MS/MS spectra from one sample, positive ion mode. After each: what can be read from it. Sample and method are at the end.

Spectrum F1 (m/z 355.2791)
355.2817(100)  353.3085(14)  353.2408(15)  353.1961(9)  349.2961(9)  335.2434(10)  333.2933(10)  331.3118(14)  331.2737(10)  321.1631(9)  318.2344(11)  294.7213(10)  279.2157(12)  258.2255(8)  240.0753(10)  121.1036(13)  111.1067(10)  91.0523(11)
Ion formula probably C21H39O4+. A better scan would help confirm this. Retention 8.0 min.

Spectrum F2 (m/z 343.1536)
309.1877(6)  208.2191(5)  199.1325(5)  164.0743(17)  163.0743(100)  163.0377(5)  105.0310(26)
Likely Di(propylene glycol) dibenzoate, CC(COCC(C)OC(=O)c1ccccc1)OC(=O)c1ccccc1 (C20H22O5, [M+H]+). A better scan would help confirm this. Retention 8.0 min.
Chance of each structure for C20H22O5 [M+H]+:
Di(propylene glycol) dibenzoate, CC(COCC(C)OC(=O)c1ccccc1)OC(=O)c1ccccc1 0.76
3-(3-benzoyloxypropoxy)propyl benzoate, O=C(OCCCOCCCOC(=O)c1ccccc1)c1ccccc1 0.06
2-(2-benzoyloxypropoxy)propyl benzoate, CC(COC(=O)c1ccccc1)OCC(C)OC(=O)c1ccccc1 0.06
not listed 0.12

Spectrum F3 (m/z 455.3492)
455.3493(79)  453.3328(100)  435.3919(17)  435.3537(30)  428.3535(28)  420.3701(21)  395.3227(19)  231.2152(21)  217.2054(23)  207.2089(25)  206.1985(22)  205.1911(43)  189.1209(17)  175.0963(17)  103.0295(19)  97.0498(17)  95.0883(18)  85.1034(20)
Ion formula probably C30H47O3+. A better scan would help confirm this. Some main peaks are unassigned, so the spectrum may be mixed. Retention 7.9 min.

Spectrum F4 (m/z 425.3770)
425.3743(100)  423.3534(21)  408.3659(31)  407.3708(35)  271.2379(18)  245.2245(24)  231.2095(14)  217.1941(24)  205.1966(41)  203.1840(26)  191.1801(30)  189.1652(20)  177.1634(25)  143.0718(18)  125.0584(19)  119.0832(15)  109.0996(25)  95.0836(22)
Losses from the precursor: H2O to 407.3708. Ion formula C30H49O+; adduct and structure open. Retention 8.2 min.

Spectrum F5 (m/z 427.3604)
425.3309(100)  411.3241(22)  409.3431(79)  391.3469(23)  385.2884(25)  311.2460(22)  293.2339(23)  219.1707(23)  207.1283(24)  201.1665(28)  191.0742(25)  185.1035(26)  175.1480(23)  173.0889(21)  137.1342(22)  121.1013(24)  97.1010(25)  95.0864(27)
Ion formula probably C29H47O2+. A better scan would help confirm this. Some main peaks are unassigned, so the spectrum may be mixed. Retention 8.1 min.

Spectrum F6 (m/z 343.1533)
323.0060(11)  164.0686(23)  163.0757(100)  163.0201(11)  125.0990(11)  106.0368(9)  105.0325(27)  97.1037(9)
Likely Di(propylene glycol) dibenzoate, CC(COCC(C)OC(=O)c1ccccc1)OC(=O)c1ccccc1 or a close isomer (C20H22O5, [M+H]+). Likely class: Benzene and substituted derivatives. Retention 8.0 min.
Chance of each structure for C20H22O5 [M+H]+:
Di(propylene glycol) dibenzoate, CC(COCC(C)OC(=O)c1ccccc1)OC(=O)c1ccccc1 0.25
2-(2-benzoyloxypropoxy)propyl benzoate, CC(COC(=O)c1ccccc1)OCC(C)OC(=O)c1ccccc1 0.10
3-(3-benzoyloxypropoxy)propyl benzoate, O=C(OCCCOCCCOC(=O)c1ccccc1)c1ccccc1 0.09
2-(1-benzoyloxypropan-2-yloxy)propyl benzoate, CC(COC(=O)c1ccccc1)OC(C)COC(=O)c1ccccc1 0.08
not listed 0.48

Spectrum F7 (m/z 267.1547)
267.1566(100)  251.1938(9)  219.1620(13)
Ion formula probably C13H24NaO4+. A better scan would help confirm this. Retention 8.1 min.

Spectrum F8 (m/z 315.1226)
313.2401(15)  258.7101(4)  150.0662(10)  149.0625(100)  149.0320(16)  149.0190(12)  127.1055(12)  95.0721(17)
Ion formula probably C18H19O5+. A better scan would help confirm this. Some main peaks are unassigned, so the spectrum may be mixed. Retention 8.2 min.

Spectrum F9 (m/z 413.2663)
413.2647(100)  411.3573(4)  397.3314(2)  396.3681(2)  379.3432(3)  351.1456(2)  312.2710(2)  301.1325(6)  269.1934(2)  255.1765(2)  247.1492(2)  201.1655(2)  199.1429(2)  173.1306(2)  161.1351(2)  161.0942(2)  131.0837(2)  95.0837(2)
Ion formula probably C24H38NaO4+. A better scan would help confirm this. Retention 8.4 min.

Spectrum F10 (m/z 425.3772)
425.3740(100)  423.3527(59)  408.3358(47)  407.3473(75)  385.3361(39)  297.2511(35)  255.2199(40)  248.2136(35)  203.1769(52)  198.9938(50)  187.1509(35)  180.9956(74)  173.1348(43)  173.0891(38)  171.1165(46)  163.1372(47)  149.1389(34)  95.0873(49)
Ion formula probably C30H49O+. A better scan would help confirm this. Some main peaks are unassigned, so the spectrum may be mixed. Retention 7.9 min.

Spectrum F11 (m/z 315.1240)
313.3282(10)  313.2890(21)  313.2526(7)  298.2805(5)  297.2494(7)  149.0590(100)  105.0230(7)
Likely Diethylene glycol dibenzoate, O=C(OCCOCCOC(=O)c1ccccc1)c1ccccc1 (C18H18O5, [M+H]+). A better scan would help confirm this. Retention 8.1 min.
Chance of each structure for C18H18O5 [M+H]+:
Diethylene glycol dibenzoate, O=C(OCCOCCOC(=O)c1ccccc1)c1ccccc1 0.71
not listed 0.29

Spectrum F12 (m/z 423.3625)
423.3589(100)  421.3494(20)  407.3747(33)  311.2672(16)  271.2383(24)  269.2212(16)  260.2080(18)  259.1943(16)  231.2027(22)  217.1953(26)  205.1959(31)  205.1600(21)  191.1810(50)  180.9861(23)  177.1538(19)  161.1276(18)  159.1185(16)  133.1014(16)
Ion formula probably C30H47O+. A better scan would help confirm this. Retention 8.3 min.

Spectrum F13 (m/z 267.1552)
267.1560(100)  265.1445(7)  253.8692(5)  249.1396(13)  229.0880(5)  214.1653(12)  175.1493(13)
Ion formula probably C15H23O4+. A better scan would help confirm this. Retention 8.1 min.

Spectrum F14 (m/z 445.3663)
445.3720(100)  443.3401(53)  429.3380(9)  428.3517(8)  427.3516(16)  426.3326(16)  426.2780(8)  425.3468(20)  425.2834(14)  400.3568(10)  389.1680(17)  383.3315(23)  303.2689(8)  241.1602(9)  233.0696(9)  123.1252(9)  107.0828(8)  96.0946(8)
Ion formula probably C29H49O3+. A better scan would help confirm this. Retention 8.0 min.

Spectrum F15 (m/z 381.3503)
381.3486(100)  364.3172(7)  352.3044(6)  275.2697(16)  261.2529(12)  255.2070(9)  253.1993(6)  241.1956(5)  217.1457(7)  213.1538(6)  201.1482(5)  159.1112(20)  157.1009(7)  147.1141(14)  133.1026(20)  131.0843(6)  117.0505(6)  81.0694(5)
Ion formula probably C28H45+. A better scan would help confirm this. Retention 8.2 min.

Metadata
Source: Homo sapiens
Acquired on: maXis
Study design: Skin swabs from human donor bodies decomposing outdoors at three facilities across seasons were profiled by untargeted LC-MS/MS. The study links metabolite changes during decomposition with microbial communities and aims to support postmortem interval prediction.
Clinical group: deceased
Material: skin swab
Treatment: decomposition of donor body outdoors
Extract: 80% methanol
Method: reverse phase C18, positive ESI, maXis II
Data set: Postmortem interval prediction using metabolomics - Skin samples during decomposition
